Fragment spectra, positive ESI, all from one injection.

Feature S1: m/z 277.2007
55.9349 47
57.0703 242 C4H9+
59.0496 999 C3H7O+
66.9775 50
84.9599 95
87.0440 85 C4H7O2+
101.1091 56
183.9115 64
212.9462 84
213.9232 316
236.0869 63
ID: Ion formula probably C14H29O5+. It comes off at 6.7 min.

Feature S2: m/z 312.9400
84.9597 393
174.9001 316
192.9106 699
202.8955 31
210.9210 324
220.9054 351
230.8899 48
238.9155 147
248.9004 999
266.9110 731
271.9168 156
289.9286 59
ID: Reads as inorganic or metal-containing ion. It comes off at 6.7 min.

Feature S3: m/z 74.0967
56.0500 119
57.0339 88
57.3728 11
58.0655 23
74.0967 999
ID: Ion C4H12N+, likely [M+H]+ of C4H11N; structure open. It comes off at 6.7 min.

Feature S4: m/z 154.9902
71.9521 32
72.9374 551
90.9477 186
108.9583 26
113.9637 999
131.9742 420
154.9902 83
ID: Reads as inorganic or metal-containing ion. It comes off at 6.7 min.

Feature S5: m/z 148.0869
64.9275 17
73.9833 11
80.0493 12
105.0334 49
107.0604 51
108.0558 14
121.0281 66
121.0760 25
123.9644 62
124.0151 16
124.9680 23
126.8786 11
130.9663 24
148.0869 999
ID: Composition C8H10N3+; not identified further. This scan alone may not settle the call. It comes off at 6.8 min.

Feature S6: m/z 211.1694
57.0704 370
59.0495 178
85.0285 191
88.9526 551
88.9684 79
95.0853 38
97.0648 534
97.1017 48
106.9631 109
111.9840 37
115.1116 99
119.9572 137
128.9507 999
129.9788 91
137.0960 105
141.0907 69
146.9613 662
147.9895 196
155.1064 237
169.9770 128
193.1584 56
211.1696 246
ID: Ion C13H23O2+, likely [M+H]+ of C13H22O2; structure open. Much of the strong signal is not assigned to this ion. It comes off at 6.8 min.

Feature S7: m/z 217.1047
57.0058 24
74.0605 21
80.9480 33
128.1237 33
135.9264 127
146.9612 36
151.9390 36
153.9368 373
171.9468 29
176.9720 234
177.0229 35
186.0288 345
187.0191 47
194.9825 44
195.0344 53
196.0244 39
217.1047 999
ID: Reads as inorganic or metal-containing ion. This scan alone may not settle the call. It comes off at 6.8 min.

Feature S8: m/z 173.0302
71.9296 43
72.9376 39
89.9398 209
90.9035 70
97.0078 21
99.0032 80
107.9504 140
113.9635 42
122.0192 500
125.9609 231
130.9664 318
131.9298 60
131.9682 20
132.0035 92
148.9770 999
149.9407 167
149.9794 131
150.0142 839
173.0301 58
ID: Reads as inorganic or metal-containing ion. It comes off at 6.8 min.

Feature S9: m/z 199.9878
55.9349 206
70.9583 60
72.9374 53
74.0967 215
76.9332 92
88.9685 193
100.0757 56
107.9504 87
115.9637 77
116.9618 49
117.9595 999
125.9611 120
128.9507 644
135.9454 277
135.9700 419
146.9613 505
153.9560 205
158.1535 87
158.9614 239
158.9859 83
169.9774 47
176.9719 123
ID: Reads as inorganic or metal-containing ion. It comes off at 6.8 min.

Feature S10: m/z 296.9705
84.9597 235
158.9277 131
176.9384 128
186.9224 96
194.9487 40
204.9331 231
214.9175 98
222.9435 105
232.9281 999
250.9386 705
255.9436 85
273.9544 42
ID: Reads as inorganic or metal-containing ion. It comes off at 6.9 min.

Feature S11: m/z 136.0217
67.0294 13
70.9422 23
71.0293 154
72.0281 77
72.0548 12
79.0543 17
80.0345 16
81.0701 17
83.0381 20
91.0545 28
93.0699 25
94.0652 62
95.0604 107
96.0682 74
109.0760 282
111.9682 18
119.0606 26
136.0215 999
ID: No confident formula. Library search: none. It comes off at 6.9 min.

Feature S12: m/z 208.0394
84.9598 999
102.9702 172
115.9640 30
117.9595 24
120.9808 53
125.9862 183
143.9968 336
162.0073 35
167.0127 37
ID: Probably not a sample metabolite as such: calcium adduct ion, CaC7H10N3O2+. It comes off at 6.9 min.

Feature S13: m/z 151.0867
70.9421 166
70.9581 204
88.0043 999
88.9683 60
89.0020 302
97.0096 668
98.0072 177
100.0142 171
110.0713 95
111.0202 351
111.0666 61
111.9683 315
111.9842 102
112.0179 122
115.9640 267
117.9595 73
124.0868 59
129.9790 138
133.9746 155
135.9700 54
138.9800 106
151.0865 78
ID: Ion formula probably C8H11N2O+. The call may need more than this one scan. Much of the strong signal is not assigned to this ion. It comes off at 6.9 min.

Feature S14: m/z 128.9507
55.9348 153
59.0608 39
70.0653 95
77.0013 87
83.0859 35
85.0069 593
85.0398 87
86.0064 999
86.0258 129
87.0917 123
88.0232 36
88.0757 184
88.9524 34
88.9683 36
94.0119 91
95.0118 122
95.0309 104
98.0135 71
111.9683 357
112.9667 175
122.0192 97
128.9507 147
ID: Ion formula probably C2H3Cl2O2+. The call may need more than this one scan. Much of the strong signal is not assigned to this ion. It comes off at 6.9 min.

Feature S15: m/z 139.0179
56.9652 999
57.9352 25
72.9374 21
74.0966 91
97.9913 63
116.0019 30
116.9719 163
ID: Reads as inorganic or metal-containing ion. It comes off at 6.9 min.

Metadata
Source given for the study: food fermentation metagenome
Mass spectrometer: Q Exactive
Study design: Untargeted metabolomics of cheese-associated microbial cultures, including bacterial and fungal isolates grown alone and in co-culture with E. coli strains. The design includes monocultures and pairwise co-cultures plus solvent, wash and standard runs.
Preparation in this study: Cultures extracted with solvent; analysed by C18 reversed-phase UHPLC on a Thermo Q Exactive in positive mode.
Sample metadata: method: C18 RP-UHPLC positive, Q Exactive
Title: cheese cultures - Jan 2018
Keywords: cheese, bacteria, fungi, untargeted
MassIVE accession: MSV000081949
